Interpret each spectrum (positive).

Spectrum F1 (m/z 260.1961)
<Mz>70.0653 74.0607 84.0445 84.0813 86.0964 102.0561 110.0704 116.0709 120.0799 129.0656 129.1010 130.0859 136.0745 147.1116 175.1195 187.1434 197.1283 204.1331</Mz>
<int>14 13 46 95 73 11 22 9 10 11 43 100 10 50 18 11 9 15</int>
<ann>"C4H8N+ (loss of C8H18N2O3)" "C3H8NO+ (loss of C9H18N2O2)" "C4H6NO+ (loss of C8H20N2O2)" "C5H10N+ (loss of C7H16N2O3)" "C5H12N+ (loss of C7H14N2O3)" "" "C5H8N3+ (loss of C7H18O3)" "C5H10NO2+ (loss of C7H16N2O)" "C8H10N+ (loss of C4H16N2O3)" "C5H9N2O2+ (loss of C7H17NO)" "C6H13N2O+ (loss of C6H13NO2)" "C6H12NO2+ (loss of C6H14N2O)" "C8H10NO+ (loss of C4H16N2O2)" "C6H15N2O2+ (loss of C6H11NO)" "" "C9H19N2O2+ (loss of C3H7NO)" "C10H17N2O2+ (loss of C2H9NO)" "C8H18N3O3+ (loss of C4H8)"</ann>
Identity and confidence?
Ion formula probably C12H26N3O3+. Class: Carboxylic acids and derivatives. Confidence 0.53. tR 3.0 min.

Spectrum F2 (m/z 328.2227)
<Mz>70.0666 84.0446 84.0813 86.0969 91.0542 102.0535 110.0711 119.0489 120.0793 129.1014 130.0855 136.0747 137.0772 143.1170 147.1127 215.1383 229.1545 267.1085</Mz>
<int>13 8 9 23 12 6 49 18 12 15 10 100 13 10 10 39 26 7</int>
<ann>"" "C4H6NO+" "C5H10N+" "C5H12N+" "C7H7+" "" "C5H8N3+" "C8H7O+" "" "C6H13N2O+ (loss of C10H17NO3)" "C6H12NO2+ (loss of C10H18N2O2)" "C8H10NO+ (loss of C8H20N2O3)" "" "C7H15N2O+ (loss of C9H15NO3)" "C6H15N2O2+ (loss of C10H15NO2)" "C10H19N2O3+ (loss of C6H11NO)" "C11H21N2O3+ (loss of C5H9NO)" ""</ann>
Best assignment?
Ion C16H30N3O4+, likely [M+H]+ of C16H29N3O4; structure open. Confidence 0.89. tR 3.1 min.

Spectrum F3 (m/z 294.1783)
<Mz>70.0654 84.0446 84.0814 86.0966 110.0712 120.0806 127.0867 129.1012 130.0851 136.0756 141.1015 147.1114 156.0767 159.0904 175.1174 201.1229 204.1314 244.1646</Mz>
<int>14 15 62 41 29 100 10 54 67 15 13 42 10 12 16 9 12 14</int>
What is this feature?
By mass alone: 127.0867 C6H11N2O+, 86.0966 C5H12N+, 84.0446 C4H6NO+, 70.0654 C4H8N+. Often a marker: 86.0966 (leucine or isoleucine immonium), 84.0446 (glutamate or glutamine fragment); isomers are possible. tR 3.2 min.

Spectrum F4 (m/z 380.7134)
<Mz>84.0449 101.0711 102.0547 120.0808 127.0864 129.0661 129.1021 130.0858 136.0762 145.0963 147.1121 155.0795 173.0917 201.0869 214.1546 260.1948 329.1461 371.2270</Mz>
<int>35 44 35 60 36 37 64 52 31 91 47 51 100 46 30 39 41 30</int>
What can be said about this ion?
By mass alone: 173.0917 C7H13N2O3+, 147.1121 C6H15N2O2+, 145.0963 C6H13N2O2+, 130.0858 C6H12NO2+, 129.1021 C6H13N2O+, 127.0864 C6H11N2O+, 120.0808 C8H10N+, 102.0547 C4H8NO2+, 101.0711 C4H9N2O+. Often a marker: 120.0808 (phenylalanine immonium); isomers are possible. tR 3.1 min.

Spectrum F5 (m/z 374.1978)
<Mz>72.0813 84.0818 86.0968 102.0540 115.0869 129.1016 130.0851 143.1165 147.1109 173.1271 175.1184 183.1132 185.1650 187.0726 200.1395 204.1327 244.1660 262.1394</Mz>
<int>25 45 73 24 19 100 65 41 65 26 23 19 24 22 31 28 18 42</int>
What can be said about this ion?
By mass alone: 129.1016 C6H13N2O+, 102.0540 C4H8NO2+, 86.0968 C5H12N+. Often a marker: 86.0968 (leucine or isoleucine immonium); isomers are possible. tR 3.0 min.

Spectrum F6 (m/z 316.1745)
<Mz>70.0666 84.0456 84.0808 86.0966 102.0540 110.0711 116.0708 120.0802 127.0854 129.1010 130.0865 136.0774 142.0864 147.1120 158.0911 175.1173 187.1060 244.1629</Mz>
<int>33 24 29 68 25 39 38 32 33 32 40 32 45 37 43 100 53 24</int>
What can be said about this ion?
By mass alone: 147.1120 C6H15N2O2+, 142.0864 C7H12NO2+, 130.0865 C6H12NO2+, 120.0802 C8H10N+, 116.0708 C5H10NO2+, 110.0711 C5H8N3+, 102.0540 C4H8NO2+, 86.0966 C5H12N+, 84.0808 C5H10N+. Often a marker: 120.0802 (phenylalanine immonium), 110.0711 (histidine immonium), 86.0966 (leucine or isoleucine immonium); isomers are possible. tR 3.2 min.

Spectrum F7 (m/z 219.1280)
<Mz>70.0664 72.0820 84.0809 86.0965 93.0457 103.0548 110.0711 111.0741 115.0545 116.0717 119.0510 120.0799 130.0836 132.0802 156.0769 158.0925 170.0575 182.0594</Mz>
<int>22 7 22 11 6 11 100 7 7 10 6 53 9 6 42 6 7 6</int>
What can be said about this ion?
By mass alone: 86.0965 C5H12N+, 84.0809 C5H10N+. Often a marker: 84.0809 (lysine or pipecolate immonium); isomers are possible. tR 3.2 min.

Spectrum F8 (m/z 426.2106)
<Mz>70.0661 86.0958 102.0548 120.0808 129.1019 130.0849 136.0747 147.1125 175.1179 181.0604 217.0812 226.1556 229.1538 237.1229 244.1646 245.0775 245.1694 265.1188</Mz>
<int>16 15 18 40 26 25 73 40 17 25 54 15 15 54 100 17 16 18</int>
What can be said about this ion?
By mass alone: 147.1125 C6H15N2O2+, 129.1019 C6H13N2O+, 120.0808 C8H10N+, 102.0548 C4H8NO2+, 86.0958 C5H12N+. Often a marker: 120.0808 (phenylalanine immonium); isomers are possible. tR 3.2 min.

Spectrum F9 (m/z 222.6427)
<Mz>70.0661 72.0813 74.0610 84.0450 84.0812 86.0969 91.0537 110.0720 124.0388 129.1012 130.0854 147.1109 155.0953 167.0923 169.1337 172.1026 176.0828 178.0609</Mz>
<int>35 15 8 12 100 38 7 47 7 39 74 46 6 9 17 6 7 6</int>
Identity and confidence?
Unknown. tR 3.0 min.

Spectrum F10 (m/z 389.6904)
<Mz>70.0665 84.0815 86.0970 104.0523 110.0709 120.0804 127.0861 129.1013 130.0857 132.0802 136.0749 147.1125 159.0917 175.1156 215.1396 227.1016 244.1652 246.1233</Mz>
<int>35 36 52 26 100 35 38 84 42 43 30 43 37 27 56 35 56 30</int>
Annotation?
By mass alone: 159.0917 C10H11N2+, 147.1125 C6H15N2O2+, 132.0802 C9H10N+, 130.0857 C6H12NO2+, 127.0861 C6H11N2O+, 120.0804 C8H10N+, 110.0709 C5H8N3+. Often a marker: 159.0917 (tryptophan immonium), 120.0804 (phenylalanine immonium), 110.0709 (histidine immonium); isomers are possible. tR 3.3 min.

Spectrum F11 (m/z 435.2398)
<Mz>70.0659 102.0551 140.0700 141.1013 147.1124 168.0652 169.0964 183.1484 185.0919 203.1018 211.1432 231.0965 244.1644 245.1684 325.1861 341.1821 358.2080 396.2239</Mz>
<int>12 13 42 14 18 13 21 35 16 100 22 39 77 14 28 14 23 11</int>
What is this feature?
Probably not a sample metabolite as such: magnesium adduct ion, MgC15H38N3O8Na+. Confidence 0.59. tR 3.3 min.

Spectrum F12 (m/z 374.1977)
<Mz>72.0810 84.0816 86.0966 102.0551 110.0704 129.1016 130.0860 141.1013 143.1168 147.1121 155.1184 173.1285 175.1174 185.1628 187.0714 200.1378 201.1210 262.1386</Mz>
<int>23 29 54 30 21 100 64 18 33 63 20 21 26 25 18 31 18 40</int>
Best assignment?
By mass alone: 147.1121 C6H15N2O2+, 130.0860 C6H12NO2+, 110.0704 C5H8N3+, 102.0551 C4H8NO2+, 86.0966 C5H12N+, 72.0810 C4H10N+. Often a marker: 110.0704 (histidine immonium), 86.0966 (leucine or isoleucine immonium); isomers are possible. tR 3.0 min.

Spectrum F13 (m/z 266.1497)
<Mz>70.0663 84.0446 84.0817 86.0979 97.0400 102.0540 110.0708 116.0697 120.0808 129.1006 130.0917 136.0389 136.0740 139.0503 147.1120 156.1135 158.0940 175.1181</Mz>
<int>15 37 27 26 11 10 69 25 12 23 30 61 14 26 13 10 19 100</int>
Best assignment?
By mass alone: 147.1120 C6H15N2O2+, 120.0808 C8H10N+, 116.0697 C5H10NO2+, 110.0708 C5H8N3+, 102.0540 C4H8NO2+, 97.0400 C4H5N2O+, 84.0446 C4H6NO+. Often a marker: 110.0708 (histidine immonium), 84.0446 (glutamate or glutamine fragment); isomers are possible. tR 3.1 min.

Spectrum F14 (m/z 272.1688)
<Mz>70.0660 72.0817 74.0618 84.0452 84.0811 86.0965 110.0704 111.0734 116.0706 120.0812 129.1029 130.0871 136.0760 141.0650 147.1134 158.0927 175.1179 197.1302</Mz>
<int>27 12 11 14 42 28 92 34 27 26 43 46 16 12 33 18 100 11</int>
<ann>"" "" "" "" "C5H10N+ (loss of C6H12N4O3)" "C5H12N+ (loss of C6H10N4O3)" "C5H8N3+ (loss of C6H14N2O3)" "" "C5H10NO2+ (loss of C6H12N4O)" "C8H10N+ (loss of C3H12N4O3)" "" "" "C8H10NO+ (loss of C3H12N4O2)" "C6H9N2O2+ (loss of C5H13N3O)" "" "C6H12N3O2+ (loss of C5H10N2O)" "C6H15N4O2+ (loss of C5H7NO)" ""</ann>
What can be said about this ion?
Ion formula probably C11H22N5O3+. Confidence 0.72. tR 3.1 min.

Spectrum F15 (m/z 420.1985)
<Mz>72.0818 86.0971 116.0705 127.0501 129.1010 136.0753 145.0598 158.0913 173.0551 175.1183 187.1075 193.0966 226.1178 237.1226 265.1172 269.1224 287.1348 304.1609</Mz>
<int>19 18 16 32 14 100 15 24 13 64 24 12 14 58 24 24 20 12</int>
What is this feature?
By mass alone: 173.0551 C6H9N2O4+, 158.0913 C6H12N3O2+, 145.0598 C5H9N2O3+, 136.0753 C8H10NO+, 127.0501 C5H7N2O2+, 116.0705 C5H10NO2+. Often a marker: 136.0753 (tyrosine immonium); isomers are possible. tR 3.1 min.

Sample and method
Source: Mus musculus
MS platform: impact
Study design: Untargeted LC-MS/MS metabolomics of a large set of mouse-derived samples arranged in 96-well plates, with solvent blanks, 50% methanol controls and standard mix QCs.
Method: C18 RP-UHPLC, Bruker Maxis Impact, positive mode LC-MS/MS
